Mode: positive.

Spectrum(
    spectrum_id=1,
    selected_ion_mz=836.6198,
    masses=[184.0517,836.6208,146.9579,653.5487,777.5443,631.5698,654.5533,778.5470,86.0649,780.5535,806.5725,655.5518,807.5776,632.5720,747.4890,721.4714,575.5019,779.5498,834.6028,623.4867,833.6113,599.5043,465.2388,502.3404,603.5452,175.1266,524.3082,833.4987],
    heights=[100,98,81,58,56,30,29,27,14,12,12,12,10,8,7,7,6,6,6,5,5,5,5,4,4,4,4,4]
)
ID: Losses from the precursor: C4H8 to 780.5535, C3H9N to 777.5443. Formula: undetermined. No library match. tR 6.8 min.

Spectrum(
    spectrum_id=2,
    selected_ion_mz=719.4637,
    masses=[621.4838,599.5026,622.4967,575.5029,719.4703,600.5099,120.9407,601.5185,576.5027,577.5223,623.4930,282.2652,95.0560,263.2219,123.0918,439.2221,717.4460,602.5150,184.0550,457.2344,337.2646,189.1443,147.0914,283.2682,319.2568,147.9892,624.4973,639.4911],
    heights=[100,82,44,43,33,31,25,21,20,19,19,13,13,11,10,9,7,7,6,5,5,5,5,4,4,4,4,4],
    label=["C39H66NaO4+","C37H68NaO4+","","","C39H69NaO8P+ (precursor)","","","","","","","","","C14H31O4+","","","","","","","","","","","","","",""]
)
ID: Tentative composition C39H69NaO8P+. Confidence 0.51. tR 5.9 min.

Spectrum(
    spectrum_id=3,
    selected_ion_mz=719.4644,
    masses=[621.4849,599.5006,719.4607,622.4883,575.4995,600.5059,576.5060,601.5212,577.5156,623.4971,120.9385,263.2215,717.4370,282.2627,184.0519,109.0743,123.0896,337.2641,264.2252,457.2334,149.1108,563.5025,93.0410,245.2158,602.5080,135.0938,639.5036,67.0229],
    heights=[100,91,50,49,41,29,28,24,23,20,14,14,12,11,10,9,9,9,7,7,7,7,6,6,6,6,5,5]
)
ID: Ion formula C39H69NaO8P+; adduct and structure open. A better scan would help confirm this. tR 5.9 min.

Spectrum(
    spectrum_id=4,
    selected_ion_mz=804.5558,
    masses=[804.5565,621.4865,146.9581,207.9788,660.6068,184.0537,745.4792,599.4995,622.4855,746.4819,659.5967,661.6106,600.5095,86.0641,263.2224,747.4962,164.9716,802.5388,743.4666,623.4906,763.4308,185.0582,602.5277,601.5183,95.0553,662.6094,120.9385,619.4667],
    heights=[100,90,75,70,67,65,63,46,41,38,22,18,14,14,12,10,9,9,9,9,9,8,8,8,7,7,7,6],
    label=["C44H80NNaO8P+ (precursor)","","","","C43H80O4+•","","C41H71NaO8P+","C37H68NaO4+","","C41H72NaO8P+•","","","","","C14H31O4+","","C5H3NaO3P+","","","","","","","","","","",""]
)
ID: Tentative composition C44H80NNaO8P+. Confidence 0.88. tR 6.0 min.

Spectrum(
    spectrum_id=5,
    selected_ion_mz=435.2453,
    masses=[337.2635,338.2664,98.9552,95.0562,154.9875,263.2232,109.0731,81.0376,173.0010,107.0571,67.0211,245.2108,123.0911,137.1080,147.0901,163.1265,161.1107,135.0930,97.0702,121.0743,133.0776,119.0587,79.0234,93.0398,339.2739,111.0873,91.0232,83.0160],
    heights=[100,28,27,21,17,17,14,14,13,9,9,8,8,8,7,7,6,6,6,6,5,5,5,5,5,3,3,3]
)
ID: Formula: undetermined. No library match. tR 5.0 min.

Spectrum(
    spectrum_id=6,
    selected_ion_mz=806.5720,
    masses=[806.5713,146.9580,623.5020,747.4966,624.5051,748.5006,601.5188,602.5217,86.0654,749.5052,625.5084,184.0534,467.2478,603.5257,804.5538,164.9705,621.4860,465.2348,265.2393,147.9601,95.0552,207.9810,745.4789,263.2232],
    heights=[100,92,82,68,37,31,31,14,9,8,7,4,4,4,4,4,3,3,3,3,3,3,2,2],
    label=["C46H81NO8P+ (precursor)","","","C43H72O8P+","","","C39H69O4+","","","","","","","","","","","","","","","","",""]
)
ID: Tentative composition C46H81NO8P+. Confidence 0.67. tR 6.4 min.

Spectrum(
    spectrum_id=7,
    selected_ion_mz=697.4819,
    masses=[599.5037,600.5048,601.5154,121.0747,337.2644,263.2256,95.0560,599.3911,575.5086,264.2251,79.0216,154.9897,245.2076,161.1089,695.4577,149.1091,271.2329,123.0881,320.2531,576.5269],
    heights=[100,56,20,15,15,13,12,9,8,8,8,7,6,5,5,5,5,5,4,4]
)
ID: Ion C39H70O8P+, likely [M+H]+ of C39H69O8P; structure open. tR 5.3 min.

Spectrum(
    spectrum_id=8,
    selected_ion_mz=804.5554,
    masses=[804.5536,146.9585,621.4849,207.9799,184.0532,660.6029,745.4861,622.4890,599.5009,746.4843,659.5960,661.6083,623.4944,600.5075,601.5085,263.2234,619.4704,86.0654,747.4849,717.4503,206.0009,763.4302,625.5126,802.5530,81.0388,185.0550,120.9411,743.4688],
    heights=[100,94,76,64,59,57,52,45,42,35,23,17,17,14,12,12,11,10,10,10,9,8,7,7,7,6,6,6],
    label=["C44H80NNaO8P+ (precursor)","","","","","C43H80O4+•","","","","C41H72NaO8P+•","","","","C33H72NNaO4P+","","C17H29NO+•","","","","C39H67NaO8P+","C9H5NO3P+","","","","","","",""]
)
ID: Tentative composition C44H80NNaO8P+. Confidence 0.88. tR 6.1 min.

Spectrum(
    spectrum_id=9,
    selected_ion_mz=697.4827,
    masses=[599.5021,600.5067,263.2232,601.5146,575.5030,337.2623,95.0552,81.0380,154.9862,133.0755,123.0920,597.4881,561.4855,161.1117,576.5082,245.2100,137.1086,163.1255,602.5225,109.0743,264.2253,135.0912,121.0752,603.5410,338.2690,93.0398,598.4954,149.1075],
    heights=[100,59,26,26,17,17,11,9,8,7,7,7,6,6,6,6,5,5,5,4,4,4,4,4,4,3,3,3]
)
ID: Ion C39H70O8P+, likely [M+H]+ of C39H69O8P; structure open. tR 6.3 min.

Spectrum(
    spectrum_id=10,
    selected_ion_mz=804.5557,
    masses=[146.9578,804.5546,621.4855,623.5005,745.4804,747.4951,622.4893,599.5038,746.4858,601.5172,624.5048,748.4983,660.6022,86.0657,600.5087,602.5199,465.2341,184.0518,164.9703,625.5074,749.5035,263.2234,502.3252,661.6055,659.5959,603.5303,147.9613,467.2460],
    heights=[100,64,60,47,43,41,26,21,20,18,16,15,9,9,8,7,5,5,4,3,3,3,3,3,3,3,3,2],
    label=["","C44H80NNaO8P+ (precursor)","","","C41H71NaO8P+","C41H73NaO8P+","","","","","","","","","","","","","C5H3NaO3P+","","","","","","","","",""]
)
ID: Tentative composition C44H80NNaO8P+. A better scan would help confirm this. Confidence 0.72. tR 7.0 min.

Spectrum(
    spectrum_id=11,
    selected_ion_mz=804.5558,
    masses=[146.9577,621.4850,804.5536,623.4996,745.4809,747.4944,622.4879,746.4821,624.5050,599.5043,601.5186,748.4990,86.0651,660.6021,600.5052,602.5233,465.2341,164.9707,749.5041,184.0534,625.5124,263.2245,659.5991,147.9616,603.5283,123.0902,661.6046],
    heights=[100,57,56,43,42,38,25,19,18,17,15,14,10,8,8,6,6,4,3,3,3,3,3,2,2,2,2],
    label=["","","C44H80NNaO8P+ (precursor)","","C41H71NaO8P+","C41H73NaO8P+","","","","","","","","","","","","","","","","","","","","",""]
)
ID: Tentative composition C44H80NNaO8P+. A better scan would help confirm this. Confidence 0.68. tR 7.0 min.

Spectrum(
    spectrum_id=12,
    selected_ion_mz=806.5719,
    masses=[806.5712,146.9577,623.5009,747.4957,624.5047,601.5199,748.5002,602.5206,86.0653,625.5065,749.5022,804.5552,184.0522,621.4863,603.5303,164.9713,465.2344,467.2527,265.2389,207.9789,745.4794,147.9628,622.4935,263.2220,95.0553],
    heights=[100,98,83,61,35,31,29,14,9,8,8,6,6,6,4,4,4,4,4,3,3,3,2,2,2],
    label=["C46H81NO8P+ (precursor)","","","C43H72O8P+","","C39H69O4+","","","","","","","","","","","","","","","","","","",""]
)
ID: Tentative composition C46H81NO8P+. Confidence 0.67. tR 6.4 min.

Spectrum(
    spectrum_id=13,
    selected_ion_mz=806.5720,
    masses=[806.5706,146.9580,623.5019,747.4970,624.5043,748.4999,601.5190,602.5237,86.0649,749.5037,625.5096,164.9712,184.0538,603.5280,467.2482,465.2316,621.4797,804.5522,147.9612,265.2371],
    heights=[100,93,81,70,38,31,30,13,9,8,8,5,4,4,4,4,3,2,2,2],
    label=["C46H81NO8P+ (precursor)","","","C43H72O8P+","","","C39H69O4+","","","","","","","","","","","","",""]
)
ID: Tentative composition C46H81NO8P+. Confidence 0.67. tR 6.5 min.

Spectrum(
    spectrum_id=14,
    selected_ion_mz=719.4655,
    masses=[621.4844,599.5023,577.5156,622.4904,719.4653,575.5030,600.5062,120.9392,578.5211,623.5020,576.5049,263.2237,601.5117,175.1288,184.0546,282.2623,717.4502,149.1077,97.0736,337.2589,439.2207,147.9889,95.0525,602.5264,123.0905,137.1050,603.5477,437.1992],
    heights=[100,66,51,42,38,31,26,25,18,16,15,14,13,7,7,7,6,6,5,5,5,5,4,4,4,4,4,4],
    label=["C39H66NaO4+","C37H68NaO4+","","","C39H69NaO8P+ (precursor)","","","","","C39H68NaO4+","","","","","","","","","","","C21H37NaO6P+","","","","","","",""]
)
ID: Likely the lipid PA 36:4 (C39H69O8P, [M+Na]+). A better scan would help confirm this. Confidence 0.78. tR 6.0 min.

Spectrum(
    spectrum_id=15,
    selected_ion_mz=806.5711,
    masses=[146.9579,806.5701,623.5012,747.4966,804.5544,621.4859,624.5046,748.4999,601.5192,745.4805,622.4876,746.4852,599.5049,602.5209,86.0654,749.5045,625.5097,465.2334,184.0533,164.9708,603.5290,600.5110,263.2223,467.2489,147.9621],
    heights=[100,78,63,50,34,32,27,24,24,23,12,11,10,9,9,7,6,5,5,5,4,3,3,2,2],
    label=["","C46H81NO8P+ (precursor)","","C43H72O8P+","","","","","C39H69O4+","","","","C39H67O4+","","","","","","","","","","","",""]
)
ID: Tentative composition C46H81NO8P+. Confidence 0.67. tR 6.9 min.

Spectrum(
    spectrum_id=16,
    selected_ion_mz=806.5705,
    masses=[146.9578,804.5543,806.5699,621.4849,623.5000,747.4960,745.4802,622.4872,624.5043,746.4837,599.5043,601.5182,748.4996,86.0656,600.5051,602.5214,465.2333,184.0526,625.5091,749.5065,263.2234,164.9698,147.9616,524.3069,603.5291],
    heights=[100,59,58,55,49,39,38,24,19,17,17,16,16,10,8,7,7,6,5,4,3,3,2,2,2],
    label=["","","C46H81NO8P+ (precursor)","","","C43H72O8P+","","","","","C39H67O4+","C39H69O4+","","","","","","","","","","","","",""]
)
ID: Tentative composition C46H81NO8P+. Confidence 0.67. tR 7.0 min.

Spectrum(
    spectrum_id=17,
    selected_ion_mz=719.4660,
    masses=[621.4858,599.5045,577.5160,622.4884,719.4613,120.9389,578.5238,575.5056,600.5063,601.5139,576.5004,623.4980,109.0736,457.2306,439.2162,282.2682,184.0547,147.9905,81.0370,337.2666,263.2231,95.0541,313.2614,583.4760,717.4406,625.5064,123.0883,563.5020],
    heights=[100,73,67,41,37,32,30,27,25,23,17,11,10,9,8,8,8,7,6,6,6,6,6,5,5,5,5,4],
    label=["C39H66NaO4+","","C37H69O4+","","C39H69NaO8P+ (precursor)","","","C37H67O4+","","","","C39H68NaO4+","","C21H39NaO7P+","","","","","","","C14H31O4+","","","","","","",""]
)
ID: Likely the lipid PA 36:4 (C39H69O8P, [M+Na]+). A better scan would help confirm this. Confidence 0.81. tR 6.0 min.

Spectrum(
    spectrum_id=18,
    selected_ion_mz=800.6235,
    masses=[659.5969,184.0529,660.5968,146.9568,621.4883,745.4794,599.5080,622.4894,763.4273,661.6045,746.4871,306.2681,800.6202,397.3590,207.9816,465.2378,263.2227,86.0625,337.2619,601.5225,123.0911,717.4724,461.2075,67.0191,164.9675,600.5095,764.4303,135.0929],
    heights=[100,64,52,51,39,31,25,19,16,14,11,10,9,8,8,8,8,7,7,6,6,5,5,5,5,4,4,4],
    label=["C43H79O4+","","","","","","","","","","","","C45H87NO8P+ (precursor)","","","","C14H31O4+","","","","","","","","","","",""]
)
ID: Ion C45H87NO8P+, likely [M+H]+ of C45H86NO8P; structure open. Class: Glycerophospholipids. Confidence 0.77. tR 5.8 min.

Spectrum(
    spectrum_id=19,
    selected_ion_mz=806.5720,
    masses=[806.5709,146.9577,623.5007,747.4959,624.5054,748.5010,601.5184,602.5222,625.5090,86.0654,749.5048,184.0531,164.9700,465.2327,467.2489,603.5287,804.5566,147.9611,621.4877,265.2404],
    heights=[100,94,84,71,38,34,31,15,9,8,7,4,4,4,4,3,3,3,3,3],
    label=["C46H81NO8P+ (precursor)","","","C43H72O8P+","","","C39H69O4+","","","","","","","","","","","","",""]
)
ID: Tentative composition C46H81NO8P+. Confidence 0.67. tR 6.5 min.

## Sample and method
Source given for the study: Several mushrooms species
Instrument: impact HD
Extract: methanol
Material: mushroom fruiting body tissue
Setting: wild collected, mushroom festival, rural
Title: Mount Pisgah Mushrooms 2019 Samples
Tags: Mushrooms, Mount Pisgah
